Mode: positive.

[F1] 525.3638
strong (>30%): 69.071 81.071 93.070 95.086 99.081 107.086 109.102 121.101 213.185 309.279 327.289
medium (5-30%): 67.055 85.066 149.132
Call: Candidate ion formulas, none certain: C26H53O10+ (score 0.73, explains 81%). The first would be C26H52O10 as [M+H]+. Assuming C26H53O10+: fragments: 327.289 C20H39O3+, 213.185 C13H25O2+, 149.132 C11H17+, 121.101 C9H13+, 109.102 C8H13+, 107.086 C8H11+, 99.081 C6H11O+, 95.086 C7H11+, 93.070 C7H9+, 85.066 C5H9O+, 81.071 C6H9+, 69.071 C5H9+, 67.055 C5H7+. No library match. CE 27.5.

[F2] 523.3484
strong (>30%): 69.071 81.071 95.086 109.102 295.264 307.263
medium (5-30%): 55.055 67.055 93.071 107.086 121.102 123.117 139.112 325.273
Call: Small ions: 139.112 C9H15O+, 123.117 C9H15+, 121.102 C9H13+, 109.102 C8H13+, 107.086 C8H11+, 95.086 C7H11+, 93.071 C7H9+. No formula scored well. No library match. CE 27.5.

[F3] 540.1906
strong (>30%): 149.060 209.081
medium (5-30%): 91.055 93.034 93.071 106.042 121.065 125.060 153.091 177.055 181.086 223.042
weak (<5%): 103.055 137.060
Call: Small ions: 125.060 C7H9O2+, 121.065 C8H9O+, 93.071 C7H9+, 93.034 C6H5O+, 91.055 C7H7+. Candidate ion formulas, none certain: C21H34NO15+ (score 0.43, explains 98%). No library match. CE 27.5.

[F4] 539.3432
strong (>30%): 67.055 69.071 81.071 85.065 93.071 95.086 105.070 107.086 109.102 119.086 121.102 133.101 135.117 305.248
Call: Small ions: 135.117 C10H15+, 133.101 C10H13+, 121.102 C9H13+, 119.086 C9H11+, 109.102 C8H13+, 107.086 C8H11+, 105.070 C8H9+, 95.086 C7H11+, 93.071 C7H9+, 85.065 C5H9O+, 81.071 C6H9+. No formula scored well. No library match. CE 27.5.

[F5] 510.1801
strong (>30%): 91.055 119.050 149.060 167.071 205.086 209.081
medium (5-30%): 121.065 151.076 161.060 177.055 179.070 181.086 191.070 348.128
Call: C24H32NO9S+; most likely C24H31NO9S as [M+H]+. No structure assigned. Estimated probability 0.77. CE 27.5.
Chance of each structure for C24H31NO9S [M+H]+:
  COc1cc(C=CCO)ccc1OC(CO)C(SCC(N)C(=O)O)c1cc(OC)c(O)c(OC)c1 (in silico) 0.11
  COc1cc(C(SCC(N)C(=O)O)C(CO)Oc2c(OC)cc(C=CCO)cc2OC)ccc1O (in silico) 0.04
  none of these 0.85
Peak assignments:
  91.055: C7H7+
  119.050: C8H7O+
  121.065: C8H9O+
  149.060: C9H9O2+
  151.076: C9H11O2+
  161.060: C10H9O2+
  167.071: C9H11O3+
  177.055: C10H9O3+
  179.070: C10H11O3+
  181.086: C10H13O3+
  191.070: C11H11O3+
  205.086: C12H13O3+
  209.081: C11H13O4+
  348.128: C18H22NO4S+

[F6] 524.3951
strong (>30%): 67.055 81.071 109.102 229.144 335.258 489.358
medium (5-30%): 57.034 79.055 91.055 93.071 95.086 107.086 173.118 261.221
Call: Tentative composition C30H54NO6+. CE 27.5.
Peak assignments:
  57.034: C3H5O+
  67.055: C5H7+
  79.055: C6H7+
  81.071: C6H9+
  91.055: C7H7+
  93.071: C7H9+
  95.086: C7H11+
  107.086: C8H11+
  109.102: C8H13+
  173.118: C9H17O3+
  229.144: C12H21O4+
  261.221: C18H29O+
  335.258: C21H35O3+
  489.358: C30H49O5+ (loss of H2O + NH3)

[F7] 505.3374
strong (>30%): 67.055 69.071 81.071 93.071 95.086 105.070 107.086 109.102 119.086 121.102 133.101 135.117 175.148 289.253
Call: Candidate ion formulas, none certain: C26H49O9+ (score 0.67, explains 85%). The first would be C26H48O9 as [M+H]+. Assuming C26H49O9+: fragment formulas: 175.148 C13H19+, 135.117 C10H15+, 133.101 C10H13+, 121.102 C9H13+, 119.086 C9H11+, 109.102 C8H13+, 107.086 C8H11+, 105.070 C8H9+, 95.086 C7H11+, 93.071 C7H9+, 81.071 C6H9+, 69.071 C5H9+, 67.055 C5H7+. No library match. CE 27.5.

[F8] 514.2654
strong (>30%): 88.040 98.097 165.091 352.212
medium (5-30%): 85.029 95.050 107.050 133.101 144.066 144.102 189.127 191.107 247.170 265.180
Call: Tentative composition C25H40NO10+. Estimated probability 0.57. CE 27.5.
Peak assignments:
  85.029: C4H5O2+
  88.040: C3H6NO2+
  95.050: C6H7O+
  98.097: C6H12N+
  107.050: C7H7O+
  133.101: C10H13+
  144.066: C6H10NO3+
  144.102: C7H14NO2+
  165.091: C10H13O2+
  189.127: C13H17O+
  191.107: C12H15O2+
  247.170: C16H23O2+
  265.180: C16H25O3+
  352.212: C19H30NO5+

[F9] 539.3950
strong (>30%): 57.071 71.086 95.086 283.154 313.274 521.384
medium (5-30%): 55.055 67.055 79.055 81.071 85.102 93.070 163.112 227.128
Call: Tentative composition C31H55O7+. CE 27.5.
Peak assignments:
  55.055: C4H7+
  57.071: C4H9+
  67.055: C5H7+
  71.086: C5H11+
  79.055: C6H7+
  81.071: C6H9+
  85.102: C6H13+
  93.070: C7H9+
  95.086: C7H11+
  163.112: C11H15O+
  227.128: C12H19O4+
  283.154: C15H23O5+
  313.274: C19H37O3+
  521.384: C31H53O6+ (loss of H2O)

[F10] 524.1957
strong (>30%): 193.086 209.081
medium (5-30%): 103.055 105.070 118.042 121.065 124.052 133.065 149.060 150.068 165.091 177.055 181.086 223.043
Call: Tentative composition C25H34NO9S+. Estimated probability 0.63. CE 27.5.
Peak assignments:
  103.055: C8H7+
  105.070: C8H9+
  118.042: C8H6O+•
  121.065: C8H9O+
  133.065: C9H9O+
  149.060: C9H9O2+
  165.091: C10H13O2+
  177.055: C10H9O3+
  181.086: C10H13O3+
  193.086: C11H13O3+
  209.081: C11H13O4+
  223.043: C11H11O3S+

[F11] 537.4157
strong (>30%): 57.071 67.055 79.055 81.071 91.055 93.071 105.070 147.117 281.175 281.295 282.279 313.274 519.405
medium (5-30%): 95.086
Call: Tentative composition C32H57O6+. CE 27.5.
Peak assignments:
  57.071: C4H9+
  67.055: C5H7+
  79.055: C6H7+
  81.071: C6H9+
  91.055: C7H7+
  93.071: C7H9+
  95.086: C7H11+
  105.070: C8H9+
  147.117: C11H15+
  281.175: C16H25O4+
  313.274: C19H37O3+
  519.405: C32H55O5+ (loss of H2O)

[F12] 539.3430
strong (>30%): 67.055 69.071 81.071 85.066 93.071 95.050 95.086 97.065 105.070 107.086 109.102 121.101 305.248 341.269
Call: Candidate ion formulas, none certain: C26H51O11+ (score 0.64, explains 79%). The first would be C26H50O11 as [M+H]+. Assuming C26H51O11+: peaks explained: 341.269 C20H37O4+, 121.101 C9H13+, 109.102 C8H13+, 107.086 C8H11+, 105.070 C8H9+, 97.065 C6H9O+, 95.086 C7H11+, 95.050 C6H7O+, 93.071 C7H9+, 85.066 C5H9O+, 81.071 C6H9+, 69.071 C5H9+, 67.055 C5H7+. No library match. CE 27.5.

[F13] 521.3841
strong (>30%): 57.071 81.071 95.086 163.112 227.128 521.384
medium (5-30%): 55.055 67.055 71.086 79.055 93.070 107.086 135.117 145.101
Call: Tentative composition C31H53O6+. Estimated probability 0.81. CE 27.5.
Peak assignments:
  55.055: C4H7+
  57.071: C4H9+
  67.055: C5H7+
  71.086: C5H11+
  79.055: C6H7+
  81.071: C6H9+
  93.070: C7H9+
  95.086: C7H11+
  107.086: C8H11+
  135.117: C10H15+
  145.101: C11H13+
  163.112: C11H15O+
  227.128: C12H19O4+
  521.384: C31H53O6+ (precursor)

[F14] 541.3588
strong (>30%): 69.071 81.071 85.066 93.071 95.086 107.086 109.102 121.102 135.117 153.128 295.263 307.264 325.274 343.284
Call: Tentative composition C26H53O11+. Estimated probability 0.63. CE 27.5.
Peak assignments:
  69.071: C5H9+
  81.071: C6H9+
  85.066: C5H9O+
  93.071: C7H9+
  95.086: C7H11+
  107.086: C8H11+
  109.102: C8H13+
  121.102: C9H13+
  135.117: C10H15+
  153.128: C10H17O+
  295.263: C19H35O2+
  343.284: C20H39O4+

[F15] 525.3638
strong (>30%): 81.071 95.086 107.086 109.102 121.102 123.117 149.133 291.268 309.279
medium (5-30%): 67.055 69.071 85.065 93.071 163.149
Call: Small ions: 163.149 C12H19+, 149.133 C11H17+, 123.117 C9H15+, 121.102 C9H13+, 109.102 C8H13+, 107.086 C8H11+, 95.086 C7H11+, 93.071 C7H9+, 85.065 C5H9O+, 81.071 C6H9+. No formula scored well. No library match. CE 27.5.

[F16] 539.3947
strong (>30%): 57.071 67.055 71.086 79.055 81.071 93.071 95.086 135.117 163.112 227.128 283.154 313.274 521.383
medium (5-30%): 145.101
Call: Tentative composition C31H55O7+. CE 27.5.
Peak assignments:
  57.071: C4H9+
  67.055: C5H7+
  71.086: C5H11+
  79.055: C6H7+
  81.071: C6H9+
  93.071: C7H9+
  95.086: C7H11+
  135.117: C10H15+
  145.101: C11H13+
  163.112: C11H15O+
  227.128: C12H19O4+
  283.154: C15H23O5+
  313.274: C19H37O3+
  521.383: C31H53O6+ (loss of H2O)

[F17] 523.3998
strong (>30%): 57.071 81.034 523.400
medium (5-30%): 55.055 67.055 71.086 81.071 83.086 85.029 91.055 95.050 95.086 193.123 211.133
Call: Tentative composition C31H55O6+. Estimated probability 0.81. CE 27.5.
Peak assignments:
  55.055: C4H7+
  57.071: C4H9+
  67.055: C5H7+
  71.086: C5H11+
  81.034: C5H5O+
  81.071: C6H9+
  83.086: C6H11+
  85.029: C4H5O2+
  91.055: C7H7+
  95.050: C6H7O+
  95.086: C7H11+
  193.123: C12H17O2+
  211.133: C12H19O3+
  523.400: C31H55O6+ (precursor)

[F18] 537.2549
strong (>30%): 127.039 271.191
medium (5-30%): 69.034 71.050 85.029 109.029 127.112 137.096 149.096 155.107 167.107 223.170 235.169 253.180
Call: C24H41O13+; most likely C24H40O13 as [M+H]+. No structure assigned. Estimated probability 0.90. CE 27.5.
Peak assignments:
  69.034: C4H5O+
  71.050: C4H7O+
  85.029: C4H5O2+
  109.029: C6H5O2+
  127.039: C6H7O3+
  127.112: C8H15O+
  137.096: C9H13O+
  149.096: C10H13O+
  155.107: C9H15O2+
  167.107: C10H15O2+
  223.170: C14H23O2+
  235.169: C15H23O2+
  253.180: C15H25O3+
  271.191: C15H27O4+

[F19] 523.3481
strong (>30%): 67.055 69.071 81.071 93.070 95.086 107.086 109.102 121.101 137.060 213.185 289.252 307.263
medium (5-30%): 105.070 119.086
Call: Candidate ion formulas, none certain: C26H51O10+ (score 0.61, explains 77%). The first would be C26H50O10 as [M+H]+. Assuming C26H51O10+: peaks explained: 213.185 C13H25O2+, 137.060 C8H9O2+, 121.101 C9H13+, 119.086 C9H11+, 109.102 C8H13+, 107.086 C8H11+, 105.070 C8H9+, 95.086 C7H11+, 93.070 C7H9+, 81.071 C6H9+, 69.071 C5H9+, 67.055 C5H7+. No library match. CE 27.5.

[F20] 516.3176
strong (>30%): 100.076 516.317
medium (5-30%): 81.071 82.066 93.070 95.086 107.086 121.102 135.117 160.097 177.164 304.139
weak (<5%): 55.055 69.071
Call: Tentative composition C26H46NO9+. Estimated probability 0.81. CE 27.5.
Peak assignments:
  55.055: C4H7+
  69.071: C5H9+
  81.071: C6H9+
  82.066: C5H8N+
  93.070: C7H9+
  95.086: C7H11+
  100.076: C5H10NO+
  107.086: C8H11+
  121.102: C9H13+
  135.117: C10H15+
  160.097: C7H14NO3+
  177.164: C13H21+
  304.139: C13H22NO7+
  516.317: C26H46NO9+ (precursor)

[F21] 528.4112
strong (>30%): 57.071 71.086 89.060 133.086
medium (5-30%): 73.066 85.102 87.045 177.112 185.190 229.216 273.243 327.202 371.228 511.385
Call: [M+NH4]+ of C26H54O9; probably CCCCCCCCCCOCCOCCOCCOCCOCCOCCOCCOCCO or a near isomer. Estimated probability 0.70. CE 27.5.
Chance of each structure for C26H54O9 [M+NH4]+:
  CCCCCCCCCCOCCOCCOCCOCCOCCOCCOCCOCCO 0.70
  none of these 0.30
Peak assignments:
  57.071: C4H9+
  71.086: C5H11+
  73.066: C4H9O+
  85.102: C6H13+
  87.045: C4H7O2+
  89.060: C4H9O2+
  133.086: C6H13O3+
  177.112: C8H17O4+
  185.190: C12H25O+
  229.216: C14H29O2+
  273.243: C16H33O3+
  327.202: C14H31O8+
  371.228: C16H35O9+
  511.385: C26H55O9+ (loss of NH3)

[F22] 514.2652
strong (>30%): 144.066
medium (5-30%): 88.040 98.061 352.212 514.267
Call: C25H40NO10+; most likely C25H39NO10 as [M+H]+. No structure assigned. Estimated probability 0.71. CE 27.5.
Peak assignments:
  88.040: C3H6NO2+
  98.061: C5H8NO+
  144.066: C6H10NO3+
  352.212: C19H30NO5+
  514.267: C25H40NO10+ (precursor)

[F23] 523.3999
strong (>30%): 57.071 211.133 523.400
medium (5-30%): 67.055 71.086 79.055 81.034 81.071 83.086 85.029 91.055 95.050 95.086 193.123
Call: Tentative composition C31H55O6+. Estimated probability 0.81. CE 27.5.
Peak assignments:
  57.071: C4H9+
  67.055: C5H7+
  71.086: C5H11+
  79.055: C6H7+
  81.034: C5H5O+
  81.071: C6H9+
  83.086: C6H11+
  85.029: C4H5O2+
  91.055: C7H7+
  95.050: C6H7O+
  95.086: C7H11+
  193.123: C12H17O2+
  211.133: C12H19O3+
  523.400: C31H55O6+ (precursor)

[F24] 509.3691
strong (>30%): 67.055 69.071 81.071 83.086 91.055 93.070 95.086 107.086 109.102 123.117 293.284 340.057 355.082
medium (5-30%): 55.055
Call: Small ions: 123.117 C9H15+, 109.102 C8H13+, 107.086 C8H11+, 95.086 C7H11+, 93.070 C7H9+, 91.055 C7H7+, 83.086 C6H11+, 81.071 C6H9+. No formula scored well. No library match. CE 27.5.

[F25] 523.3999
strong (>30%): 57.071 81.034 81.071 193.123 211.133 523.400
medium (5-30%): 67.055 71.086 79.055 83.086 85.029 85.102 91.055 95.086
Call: Tentative composition C31H55O6+. Estimated probability 0.81. CE 27.5.
Peak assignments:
  57.071: C4H9+
  67.055: C5H7+
  71.086: C5H11+
  79.055: C6H7+
  81.034: C5H5O+
  81.071: C6H9+
  83.086: C6H11+
  85.029: C4H5O2+
  85.102: C6H13+
  91.055: C7H7+
  95.086: C7H11+
  193.123: C12H17O2+
  211.133: C12H19O3+
  523.400: C31H55O6+ (precursor)

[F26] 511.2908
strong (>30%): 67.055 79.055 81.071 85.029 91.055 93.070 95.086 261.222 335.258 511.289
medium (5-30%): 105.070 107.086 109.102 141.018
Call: Tentative composition C27H43O9+. Estimated probability 0.81. CE 27.5.
Peak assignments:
  67.055: C5H7+
  79.055: C6H7+
  81.071: C6H9+
  85.029: C4H5O2+
  91.055: C7H7+
  93.070: C7H9+
  95.086: C7H11+
  105.070: C8H9+
  107.086: C8H11+
  109.102: C8H13+
  141.018: C6H5O4+
  261.222: C18H29O+
  335.258: C21H35O3+
  511.289: C27H43O9+ (precursor)

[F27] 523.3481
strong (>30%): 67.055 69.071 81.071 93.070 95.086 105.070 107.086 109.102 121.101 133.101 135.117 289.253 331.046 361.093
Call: Small ions: 135.117 C10H15+, 133.101 C10H13+, 121.101 C9H13+, 109.102 C8H13+, 107.086 C8H11+, 105.070 C8H9+, 95.086 C7H11+, 93.070 C7H9+, 81.071 C6H9+. No formula scored well. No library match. CE 27.5.

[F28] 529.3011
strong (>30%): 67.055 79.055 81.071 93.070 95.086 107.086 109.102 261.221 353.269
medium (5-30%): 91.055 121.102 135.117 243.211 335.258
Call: C27H45O10+; most likely C27H44O10 as [M+H]+. No structure assigned. Estimated probability 0.82. CE 27.5.
Chance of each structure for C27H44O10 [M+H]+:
  CCC=CCC=CCC=CCCCCCCCC(=O)OCC(O)COC1OC(C(=O)O)C(O)C(O)C1O (in silico) 0.13
  none of these 0.87
Peak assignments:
  67.055: C5H7+
  79.055: C6H7+
  81.071: C6H9+
  91.055: C7H7+
  93.070: C7H9+
  95.086: C7H11+
  107.086: C8H11+
  109.102: C8H13+
  121.102: C9H13+
  135.117: C10H15+
  243.211: C18H27+
  261.221: C18H29O+
  335.258: C21H35O3+
  353.269: C21H37O4+

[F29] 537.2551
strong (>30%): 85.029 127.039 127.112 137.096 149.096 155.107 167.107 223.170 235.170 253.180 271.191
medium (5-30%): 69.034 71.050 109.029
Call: C24H41O13+; most likely C24H40O13 as [M+H]+. No structure assigned. Estimated probability 0.90. CE 27.5.
Peak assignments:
  69.034: C4H5O+
  71.050: C4H7O+
  85.029: C4H5O2+
  109.029: C6H5O2+
  127.039: C6H7O3+
  127.112: C8H15O+
  137.096: C9H13O+
  149.096: C10H13O+
  155.107: C9H15O2+
  167.107: C10H15O2+
  223.170: C14H23O2+
  235.170: C15H23O2+
  253.180: C15H25O3+
  271.191: C15H27O4+
